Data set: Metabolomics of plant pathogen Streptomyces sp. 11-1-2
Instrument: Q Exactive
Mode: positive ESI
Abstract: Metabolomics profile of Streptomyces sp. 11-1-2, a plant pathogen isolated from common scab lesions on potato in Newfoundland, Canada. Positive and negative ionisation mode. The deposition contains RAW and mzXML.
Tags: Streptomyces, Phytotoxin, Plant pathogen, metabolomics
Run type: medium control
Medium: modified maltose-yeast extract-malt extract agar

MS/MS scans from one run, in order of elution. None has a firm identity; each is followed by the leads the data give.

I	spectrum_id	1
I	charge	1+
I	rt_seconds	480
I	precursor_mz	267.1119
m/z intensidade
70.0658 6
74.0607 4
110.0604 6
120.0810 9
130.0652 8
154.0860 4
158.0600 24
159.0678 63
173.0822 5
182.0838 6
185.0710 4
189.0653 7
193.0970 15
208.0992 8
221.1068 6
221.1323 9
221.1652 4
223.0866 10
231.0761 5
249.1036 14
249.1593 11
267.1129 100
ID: Reads as calcium adduct ion (CaC10H22NO3Na+).

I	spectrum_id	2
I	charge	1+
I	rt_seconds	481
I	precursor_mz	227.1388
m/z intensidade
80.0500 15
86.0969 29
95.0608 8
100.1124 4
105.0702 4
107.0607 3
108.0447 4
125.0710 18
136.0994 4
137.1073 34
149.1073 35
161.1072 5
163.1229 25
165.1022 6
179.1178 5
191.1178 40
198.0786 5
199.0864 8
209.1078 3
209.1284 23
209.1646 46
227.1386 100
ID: Likely formula C11H18N2O3 ([M+H]+, ion C11H19N2O3+).
Annotated peaks: 80.0500 C5H6N+ | 86.0969 C5H12N+ | 95.0608 C5H7N2+ | 100.1124 C6H14N+ | 105.0702 C8H9+ | 107.0607 C6H7N2+ | 108.0447 C6H6NO+ | 125.0710 C6H9N2O+ | 137.1073 C8H13N2+ loss of C3H6O3 | 149.1073 C9H13N2+ loss of C2H6O3 | 161.1072 C10H13N2+ loss of CH6O3 | 163.1229 C10H15N2+ loss of CH2O2 + H2O | 165.1022 C9H13N2O+ loss of C2H6O2 | 179.1178 C10H15N2O+ loss of CH4O2 | 191.1178 C11H15N2O+ loss of 2 H2O | 209.1284 C11H17N2O2+ loss of H2O | 227.1386 C11H19N2O3+ precursor

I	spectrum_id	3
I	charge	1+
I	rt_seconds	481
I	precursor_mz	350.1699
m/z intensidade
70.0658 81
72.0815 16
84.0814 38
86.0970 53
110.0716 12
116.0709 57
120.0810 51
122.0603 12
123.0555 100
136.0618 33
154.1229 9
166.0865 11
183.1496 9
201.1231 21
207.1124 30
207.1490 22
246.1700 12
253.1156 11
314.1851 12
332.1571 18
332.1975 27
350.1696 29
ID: Small ions: 166.0865 C9H12NO2+, 154.1229 C9H16NO+, 136.0618 C5H6N5+, 123.0555 C6H7N2O+, 122.0603 C7H8NO+, 120.0810 C8H10N+, 116.0709 C5H10NO2+, 110.0716 C5H8N3+, 86.0970 C5H12N+, 84.0814 C5H10N+.

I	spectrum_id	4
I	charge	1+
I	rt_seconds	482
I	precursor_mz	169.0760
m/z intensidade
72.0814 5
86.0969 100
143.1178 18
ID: Small ions: 86.0969 C5H12N+.

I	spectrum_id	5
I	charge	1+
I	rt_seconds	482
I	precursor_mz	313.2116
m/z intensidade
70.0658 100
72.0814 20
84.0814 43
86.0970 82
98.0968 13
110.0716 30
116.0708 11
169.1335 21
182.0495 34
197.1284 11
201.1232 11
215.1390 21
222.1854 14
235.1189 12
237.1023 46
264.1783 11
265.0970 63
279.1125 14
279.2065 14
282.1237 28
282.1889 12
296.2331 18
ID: Small ions: 169.1335 C9H17N2O+, 116.0708 C5H10NO2+, 110.0716 C5H8N3+, 98.0968 C6H12N+, 86.0970 C5H12N+, 84.0814 C5H10N+.

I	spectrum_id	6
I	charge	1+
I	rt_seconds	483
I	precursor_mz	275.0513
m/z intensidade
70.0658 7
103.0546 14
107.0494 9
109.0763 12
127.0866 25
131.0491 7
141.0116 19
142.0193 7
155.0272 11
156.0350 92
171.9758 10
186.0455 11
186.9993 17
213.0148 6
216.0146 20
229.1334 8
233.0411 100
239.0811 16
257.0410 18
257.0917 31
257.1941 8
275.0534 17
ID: Losses from the precursor: H2O to 257.0410, C2H2O to 233.0411. Small ions: 107.0494 C7H7O+, 103.0546 C8H7+.

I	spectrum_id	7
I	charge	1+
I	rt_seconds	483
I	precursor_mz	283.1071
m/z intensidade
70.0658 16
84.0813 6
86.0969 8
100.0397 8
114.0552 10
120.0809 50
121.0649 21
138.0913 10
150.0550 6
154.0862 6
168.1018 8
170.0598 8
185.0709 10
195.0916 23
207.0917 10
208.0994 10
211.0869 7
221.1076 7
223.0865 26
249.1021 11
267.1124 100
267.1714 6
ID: Reads as calcium adduct ion (CaC10H22NO4Na+).

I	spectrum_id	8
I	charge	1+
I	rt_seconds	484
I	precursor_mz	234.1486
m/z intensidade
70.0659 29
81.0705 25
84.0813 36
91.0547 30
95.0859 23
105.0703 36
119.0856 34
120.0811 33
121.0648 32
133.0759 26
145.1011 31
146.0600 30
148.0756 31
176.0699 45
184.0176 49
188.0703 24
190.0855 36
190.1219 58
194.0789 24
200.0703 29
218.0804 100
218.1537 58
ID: Tentative composition C14H20NO2+.
Annotated peaks: 81.0705 C6H9+ | 91.0547 C7H7+ | 95.0859 C7H11+ | 105.0703 C8H9+ | 119.0856 C9H11+ | 121.0648 C8H9O+ | 145.1011 C11H13+ loss of C3H7NO2 | 176.0699 C10H10NO2+ loss of C4H10 | 190.0855 C11H12NO2+ loss of C3H8
